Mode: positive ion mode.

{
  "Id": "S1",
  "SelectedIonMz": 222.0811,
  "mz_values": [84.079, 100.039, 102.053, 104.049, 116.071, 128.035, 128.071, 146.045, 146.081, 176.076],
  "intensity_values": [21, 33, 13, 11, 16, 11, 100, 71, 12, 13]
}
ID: Mass differences fit CH2O2 to 176.076. Small ions: 116.071 C5H10NO2+. Formula candidates: C8H16NO4S+ (score 0.23, explains 59%). tR 183 s.

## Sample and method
Mass spectrometer: maXis
Sample: method: maXis Q-ToF LC-MS/MS; run type: standard; material: synthetic conjugated bile acid mixture (bile acids CA, CDCA, DCA, HDCA, UDCA, muricholic acids with amino acids)
Data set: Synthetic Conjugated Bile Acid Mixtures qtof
